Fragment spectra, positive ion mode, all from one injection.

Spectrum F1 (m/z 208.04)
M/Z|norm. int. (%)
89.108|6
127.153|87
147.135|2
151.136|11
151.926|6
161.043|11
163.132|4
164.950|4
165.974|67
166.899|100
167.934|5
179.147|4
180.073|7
Reads as inorganic or metal-containing ion. This scan alone may not settle the call. RT = 1497 s

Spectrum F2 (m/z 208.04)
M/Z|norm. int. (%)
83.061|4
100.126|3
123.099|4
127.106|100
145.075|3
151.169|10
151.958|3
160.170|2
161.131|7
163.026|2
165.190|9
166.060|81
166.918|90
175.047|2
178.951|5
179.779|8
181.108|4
Reads as inorganic or metal-containing ion. This scan alone may not settle the call. RT = 1498 s

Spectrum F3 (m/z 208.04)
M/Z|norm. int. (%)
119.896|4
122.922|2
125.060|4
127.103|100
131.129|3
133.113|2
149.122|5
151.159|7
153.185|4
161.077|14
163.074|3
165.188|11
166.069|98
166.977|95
Reads as inorganic or metal-containing ion. This scan alone may not settle the call. RT = 1499 s

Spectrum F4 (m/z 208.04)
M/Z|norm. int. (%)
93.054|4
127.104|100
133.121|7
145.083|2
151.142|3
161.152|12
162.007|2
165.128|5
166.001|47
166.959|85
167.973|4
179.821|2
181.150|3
Reads as inorganic or metal-containing ion. This scan alone may not settle the call. RT = 1501 s

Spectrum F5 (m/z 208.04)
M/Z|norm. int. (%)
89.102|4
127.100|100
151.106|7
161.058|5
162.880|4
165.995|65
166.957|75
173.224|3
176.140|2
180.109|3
Reads as inorganic or metal-containing ion. This scan alone may not settle the call. RT = 1502 s

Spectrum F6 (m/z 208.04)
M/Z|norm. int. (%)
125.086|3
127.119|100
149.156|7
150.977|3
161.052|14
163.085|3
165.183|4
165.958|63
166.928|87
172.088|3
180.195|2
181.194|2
Reads as inorganic or metal-containing ion. RT = 1503 s

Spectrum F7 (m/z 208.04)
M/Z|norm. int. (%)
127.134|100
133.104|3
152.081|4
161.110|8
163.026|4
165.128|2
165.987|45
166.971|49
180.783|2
Reads as inorganic or metal-containing ion. RT = 1504 s

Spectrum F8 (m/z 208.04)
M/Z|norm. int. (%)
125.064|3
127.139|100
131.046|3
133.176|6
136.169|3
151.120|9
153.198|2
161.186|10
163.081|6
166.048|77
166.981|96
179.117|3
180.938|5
Reads as inorganic or metal-containing ion. This scan alone may not settle the call. RT = 1506 s

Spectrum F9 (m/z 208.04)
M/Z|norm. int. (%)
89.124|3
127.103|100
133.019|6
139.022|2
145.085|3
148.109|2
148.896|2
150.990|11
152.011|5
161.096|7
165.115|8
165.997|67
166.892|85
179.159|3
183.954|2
Reads as inorganic or metal-containing ion. This scan alone may not settle the call. RT = 1507 s

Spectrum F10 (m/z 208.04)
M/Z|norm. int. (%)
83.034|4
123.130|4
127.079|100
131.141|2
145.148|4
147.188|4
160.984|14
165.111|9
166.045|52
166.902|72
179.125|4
Reads as inorganic or metal-containing ion. This scan alone may not settle the call. RT = 1508 s

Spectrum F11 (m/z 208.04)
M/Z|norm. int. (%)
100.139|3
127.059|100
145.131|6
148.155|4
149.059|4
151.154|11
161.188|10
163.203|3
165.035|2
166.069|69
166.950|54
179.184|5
Reads as inorganic or metal-containing ion. This scan alone may not settle the call. RT = 1509 s

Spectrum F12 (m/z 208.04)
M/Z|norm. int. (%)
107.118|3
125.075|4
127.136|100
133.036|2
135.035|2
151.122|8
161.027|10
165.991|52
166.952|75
Reads as inorganic or metal-containing ion. This scan alone may not settle the call. RT = 1511 s

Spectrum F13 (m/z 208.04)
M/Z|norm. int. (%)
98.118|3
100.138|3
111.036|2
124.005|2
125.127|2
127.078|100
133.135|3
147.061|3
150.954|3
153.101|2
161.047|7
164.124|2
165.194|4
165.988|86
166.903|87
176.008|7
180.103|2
Reads as inorganic or metal-containing ion. This scan alone may not settle the call. RT = 1512 s

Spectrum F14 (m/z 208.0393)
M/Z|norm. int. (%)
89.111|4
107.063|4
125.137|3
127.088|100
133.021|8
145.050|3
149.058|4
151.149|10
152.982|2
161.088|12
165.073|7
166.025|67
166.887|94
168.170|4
Reads as inorganic or metal-containing ion. This scan alone may not settle the call. RT = 1513 s

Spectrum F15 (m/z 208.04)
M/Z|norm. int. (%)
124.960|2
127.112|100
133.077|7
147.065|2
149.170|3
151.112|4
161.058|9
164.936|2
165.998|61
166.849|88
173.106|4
Reads as inorganic or metal-containing ion. This scan alone may not settle the call. RT = 1515 s

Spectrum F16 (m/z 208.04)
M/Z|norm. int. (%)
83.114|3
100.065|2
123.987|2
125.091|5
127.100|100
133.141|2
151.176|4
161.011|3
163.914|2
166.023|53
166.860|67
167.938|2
Reads as inorganic or metal-containing ion. This scan alone may not settle the call. RT = 1516 s

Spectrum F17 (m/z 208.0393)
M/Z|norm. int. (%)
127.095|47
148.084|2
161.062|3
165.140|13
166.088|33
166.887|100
Reads as inorganic or metal-containing ion. This scan alone may not settle the call. RT = 2075 s

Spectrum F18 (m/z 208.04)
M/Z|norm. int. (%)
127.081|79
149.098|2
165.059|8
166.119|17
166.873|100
Reads as inorganic or metal-containing ion. This scan alone may not settle the call. RT = 2076 s

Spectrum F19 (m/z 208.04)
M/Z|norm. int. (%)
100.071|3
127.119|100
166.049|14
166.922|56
Reads as inorganic or metal-containing ion. This scan alone may not settle the call. RT = 2079 s

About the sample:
Sample origin: Thalassiosira pseudonana
MS platform: Thermo Scientific LTQ FT Ultra
Extract: 90:10 water:acetonitrile
Method: reverse phase LC, LTQ FT Ultra, ESI positive
Study: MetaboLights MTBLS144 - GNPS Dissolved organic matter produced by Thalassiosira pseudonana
Tags: Thalassiosira pseudonana
